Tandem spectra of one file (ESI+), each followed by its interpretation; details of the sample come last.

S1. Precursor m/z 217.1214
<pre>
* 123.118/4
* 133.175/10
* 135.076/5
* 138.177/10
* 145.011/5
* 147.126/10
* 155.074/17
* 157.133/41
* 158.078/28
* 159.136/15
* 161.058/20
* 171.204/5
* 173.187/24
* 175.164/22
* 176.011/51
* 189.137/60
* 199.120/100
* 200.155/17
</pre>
The ion is C14H17O2+. This scan alone may not settle the call. Some main peaks are unassigned, so the spectrum may be mixed. RT = 7.7 min

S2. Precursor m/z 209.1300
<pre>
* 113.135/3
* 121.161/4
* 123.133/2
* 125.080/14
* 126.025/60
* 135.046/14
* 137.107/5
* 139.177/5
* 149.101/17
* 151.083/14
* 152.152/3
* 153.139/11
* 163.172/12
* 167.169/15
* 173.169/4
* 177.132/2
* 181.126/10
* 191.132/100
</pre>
Low-mass fragments fit 153.139 C9H17N2+, 137.107 C8H13N2+. Formula: undetermined. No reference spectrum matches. RT = 7.9 min

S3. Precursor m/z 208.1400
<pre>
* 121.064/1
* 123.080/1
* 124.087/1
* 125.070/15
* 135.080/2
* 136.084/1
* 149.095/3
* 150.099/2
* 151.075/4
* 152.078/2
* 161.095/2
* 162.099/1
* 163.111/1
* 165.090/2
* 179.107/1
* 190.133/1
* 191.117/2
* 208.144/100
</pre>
Formula: undetermined. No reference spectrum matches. RT = 8.0 min

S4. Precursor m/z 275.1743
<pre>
* 149.050/14
* 153.026/5
* 175.204/2
* 191.131/2
* 201.118/3
* 205.199/2
* 215.214/10
* 217.092/5
* 219.136/100 "C14H19O2+ (loss of C2H4N2)"
* 229.255/10
* 231.294/6
* 233.229/4
* 239.246/4
* 240.227/4
* 247.189/11
* 256.316/2
* 257.172/52
* 258.046/8
</pre>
C16H23N2O2+; most likely C16H22N2O2 as [M+H]+. No structure assigned. This scan alone may not settle the call. Confidence 0.80. RT = 8.3 min

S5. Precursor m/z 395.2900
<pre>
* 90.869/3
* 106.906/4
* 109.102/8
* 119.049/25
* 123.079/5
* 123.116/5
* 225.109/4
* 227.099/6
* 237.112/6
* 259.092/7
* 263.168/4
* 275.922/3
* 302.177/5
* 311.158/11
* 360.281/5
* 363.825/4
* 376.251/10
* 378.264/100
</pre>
Neutral losses: NH3 to 378.264. Tentative formulas, best first: C22H39N2O4+, score 0.89. If right, neutral C22H38N2O4, [M+H]+. Under C22H39N2O4+: fragment formulas: 378.264 C22H36NO4+, 237.112 C13H17O4+, 123.116 C9H15+, 123.079 C8H11O+, 119.049 C8H7O+, 109.102 C8H13+. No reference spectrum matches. RT = 8.3 min

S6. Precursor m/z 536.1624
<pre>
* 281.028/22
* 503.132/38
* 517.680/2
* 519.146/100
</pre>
Likely siloxane background ion. This scan alone may not settle the call. Confidence 0.93. RT = 8.4 min

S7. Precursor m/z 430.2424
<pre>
* 115.039/5 "C5H7O3+ (*C(=O)CCC(=O)OC)"
* 123.116/23 "C9H15+"
* 159.065/8 "C7H11O4+ (*CCOC(=O)CCC(=O)OC)"
* 176.091/6 "C7H14NO4+"
* 216.122/100 "C10H18NO4+"
* 242.138/5 "C12H20NO4+"
* 430.241/15 "C21H36NO8+ (precursor)"
</pre>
Likely COC(=O)CCC(=O)OCCN1C(C)(C)CC(OC(=O)CCC(=O)OC)CC1(C)C (C21H35NO8, [M+H]+). Confidence 0.77. RT = 8.4 min.
Ranked candidates for C21H35NO8 [M+H]+: 77% COC(=O)CCC(=O)OCCN1C(C)(C)CC(OC(=O)CCC(=O)OC)CC1(C)C | 23% none of these

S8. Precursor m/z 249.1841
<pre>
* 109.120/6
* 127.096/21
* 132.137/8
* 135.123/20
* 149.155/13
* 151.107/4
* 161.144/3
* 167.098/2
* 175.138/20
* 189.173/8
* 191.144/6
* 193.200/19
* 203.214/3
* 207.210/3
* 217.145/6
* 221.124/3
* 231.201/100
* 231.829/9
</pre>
The ion is C16H25O2+. This scan alone may not settle the call. Some main peaks are unassigned, so the spectrum may be mixed. RT = 8.6 min

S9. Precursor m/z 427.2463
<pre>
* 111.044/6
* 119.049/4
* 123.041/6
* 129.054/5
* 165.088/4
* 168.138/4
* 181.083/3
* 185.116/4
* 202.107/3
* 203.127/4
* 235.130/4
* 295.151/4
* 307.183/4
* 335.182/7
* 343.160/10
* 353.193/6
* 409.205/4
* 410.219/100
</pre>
Neutral losses: NH3 to 410.219. Low-mass fragments fit 111.044 C6H7O2+. Formula: undetermined. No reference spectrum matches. RT = 8.6 min

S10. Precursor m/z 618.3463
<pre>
* 101.060/8 "C5H9O2+"
* 111.044/30 "C6H7O2+"
* 129.054/36 "C6H9O3+"
* 147.065/7 "C6H11O4+"
* 183.101/33 "C10H15O3+"
* 201.112/100 "C10H17O4+"
* 255.159/18 "C14H23O4+"
* 311.148/7 "C16H23O6+"
* 329.159/15 "C16H25O7+"
* 383.205/6 "C20H31O7+"
* 401.216/25 "C20H33O8+"
* 601.321/3
</pre>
Likely (AA-BD)3 cyclic, O=C1CCCCC(=O)OCCCCOC(=O)CCCCC(=O)OCCCCOC(=O)CCCCC(=O)OCCCCO1 (C30H48O12, [M+NH4]+). Class: Carboxylic acids and derivatives. Confidence 0.82. RT = 8.8 min.
Ranked candidates for C30H48O12 [M+NH4]+: 82% (AA-BD)3 cyclic, O=C1CCCCC(=O)OCCCCOC(=O)CCCCC(=O)OCCCCOC(=O)CCCCC(=O)OCCCCO1 | 18% none of these

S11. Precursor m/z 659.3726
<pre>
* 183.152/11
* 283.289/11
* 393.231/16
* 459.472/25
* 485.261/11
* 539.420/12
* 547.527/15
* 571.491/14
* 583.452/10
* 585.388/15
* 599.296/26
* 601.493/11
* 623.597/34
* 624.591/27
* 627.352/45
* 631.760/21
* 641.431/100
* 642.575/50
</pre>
The ion is C32H55N2O12+. This ion alone may not settle the call. Some main peaks are unassigned, so the spectrum may be mixed. RT = 8.8 min

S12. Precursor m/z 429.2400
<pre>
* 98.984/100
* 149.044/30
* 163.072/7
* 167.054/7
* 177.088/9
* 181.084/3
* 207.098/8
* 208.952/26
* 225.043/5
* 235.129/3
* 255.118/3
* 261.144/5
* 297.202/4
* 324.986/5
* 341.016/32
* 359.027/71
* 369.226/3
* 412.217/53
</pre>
Likely siloxane background ion. Confidence 0.95. RT = 8.8 min

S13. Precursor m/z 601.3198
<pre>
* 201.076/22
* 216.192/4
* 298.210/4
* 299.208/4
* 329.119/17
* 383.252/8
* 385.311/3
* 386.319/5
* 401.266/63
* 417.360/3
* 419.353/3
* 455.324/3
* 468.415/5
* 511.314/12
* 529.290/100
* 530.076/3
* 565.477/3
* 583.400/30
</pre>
Tentative composition C30H49O12+. This scan alone may not settle the call. Some main peaks are unassigned, so the spectrum may be mixed. RT = 8.9 min

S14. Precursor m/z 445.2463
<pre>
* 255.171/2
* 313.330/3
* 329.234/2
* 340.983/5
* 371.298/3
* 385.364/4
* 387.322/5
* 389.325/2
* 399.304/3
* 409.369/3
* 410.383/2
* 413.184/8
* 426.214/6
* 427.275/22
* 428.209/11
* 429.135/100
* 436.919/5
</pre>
Likely siloxane background ion. This scan alone may not settle the call. Confidence 0.90. RT = 9.0 min

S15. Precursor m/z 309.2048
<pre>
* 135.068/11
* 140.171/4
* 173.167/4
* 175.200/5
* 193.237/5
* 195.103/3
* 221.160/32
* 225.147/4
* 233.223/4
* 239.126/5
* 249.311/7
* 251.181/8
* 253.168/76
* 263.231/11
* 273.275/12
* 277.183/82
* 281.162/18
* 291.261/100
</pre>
The ion is C18H29O4+. This scan alone may not settle the call. Some main peaks are unassigned, so the spectrum may be mixed. RT = 9.1 min

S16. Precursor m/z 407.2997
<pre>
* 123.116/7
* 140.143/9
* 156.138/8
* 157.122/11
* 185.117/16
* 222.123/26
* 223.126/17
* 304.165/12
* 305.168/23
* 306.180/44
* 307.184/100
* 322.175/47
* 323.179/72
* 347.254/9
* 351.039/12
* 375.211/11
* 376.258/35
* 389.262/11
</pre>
Neutral losses: CH5N to 376.258. Low-mass fragments fit 140.143 C9H18N+, 123.116 C9H15+. Formula: undetermined. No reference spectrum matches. RT = 9.2 min

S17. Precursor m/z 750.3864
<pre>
* 287.111/22 "C13H19O7+"
* 301.135/35
* 473.352/22
* 487.298/100
* 488.408/3
* 565.624/2
* 615.452/14
* 673.416/85
* 674.335/3
* 715.556/3
* 732.592/8
* 733.475/11
</pre>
The ion is C35H60NO16+. This scan alone may not settle the call. Confidence 0.92. RT = 9.3 min

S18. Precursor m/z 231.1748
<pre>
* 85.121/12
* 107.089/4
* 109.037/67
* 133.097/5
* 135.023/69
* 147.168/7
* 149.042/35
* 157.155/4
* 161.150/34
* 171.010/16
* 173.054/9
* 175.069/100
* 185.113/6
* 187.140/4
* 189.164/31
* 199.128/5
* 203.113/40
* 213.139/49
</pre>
The ion is C16H23O+. This scan alone may not settle the call. Some main peaks are unassigned, so the spectrum may be mixed. RT = 9.4 min

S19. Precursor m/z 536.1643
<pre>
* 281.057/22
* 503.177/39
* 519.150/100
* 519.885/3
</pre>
Likely siloxane background ion. This scan alone may not settle the call. Confidence 0.93. RT = 9.5 min

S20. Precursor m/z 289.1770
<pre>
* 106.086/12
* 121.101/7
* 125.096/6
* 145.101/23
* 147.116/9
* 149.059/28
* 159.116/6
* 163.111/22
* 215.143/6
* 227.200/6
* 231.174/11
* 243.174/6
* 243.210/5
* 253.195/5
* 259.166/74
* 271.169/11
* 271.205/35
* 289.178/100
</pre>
Neutral losses: CH2O to 259.166. Low-mass fragments fit 147.116 C11H15+, 121.101 C9H13+, 106.086 C4H12NO2+. Formula: undetermined. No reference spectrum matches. RT = 9.5 min

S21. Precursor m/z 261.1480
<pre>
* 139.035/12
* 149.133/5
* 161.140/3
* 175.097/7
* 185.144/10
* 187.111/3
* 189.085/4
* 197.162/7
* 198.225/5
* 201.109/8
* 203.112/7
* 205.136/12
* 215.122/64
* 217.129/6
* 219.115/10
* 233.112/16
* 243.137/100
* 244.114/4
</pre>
Tentative composition C16H21O3+. Some main peaks are unassigned, so the spectrum may be mixed. RT = 9.5 min

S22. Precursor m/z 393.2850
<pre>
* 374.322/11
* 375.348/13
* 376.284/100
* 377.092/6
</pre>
Tentative formulas, best first: C21H37N4O3+, score 0.09. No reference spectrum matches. RT = 9.6 min

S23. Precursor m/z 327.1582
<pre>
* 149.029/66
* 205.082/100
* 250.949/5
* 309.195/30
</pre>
Tentative composition C20H23O4+. This scan alone may not settle the call. Some main peaks are unassigned, so the spectrum may be mixed. RT = 9.6 min

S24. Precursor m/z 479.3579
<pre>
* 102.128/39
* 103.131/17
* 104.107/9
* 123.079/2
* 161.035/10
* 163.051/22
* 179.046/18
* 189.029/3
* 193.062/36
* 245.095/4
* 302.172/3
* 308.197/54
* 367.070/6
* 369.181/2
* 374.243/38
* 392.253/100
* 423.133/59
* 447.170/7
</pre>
Low-mass fragments fit 104.107 C5H14NO+, 102.128 C6H16N+. Formula: undetermined. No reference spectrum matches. RT = 9.7 min

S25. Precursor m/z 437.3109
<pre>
* 308.196/81 "C16H26N3O3+"
* 374.243/50 "C21H32N3O3+ (loss of C2H9NO)"
* 392.253/100 "C21H34N3O4+ (loss of C2H7N)"
</pre>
Tentative composition C23H41N4O4+. Confidence 0.54. RT = 9.8 min

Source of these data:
Organism or sample type: Homo sapiens
Mass spectrometer: LTQ Orbitrap Velos
Preparation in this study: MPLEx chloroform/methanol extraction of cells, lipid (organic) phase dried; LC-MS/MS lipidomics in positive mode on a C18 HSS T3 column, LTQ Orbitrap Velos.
Time: 0 h
Treatment: mock infection (control)
Method: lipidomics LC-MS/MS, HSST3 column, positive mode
Material: primary lung fibroblasts
Study: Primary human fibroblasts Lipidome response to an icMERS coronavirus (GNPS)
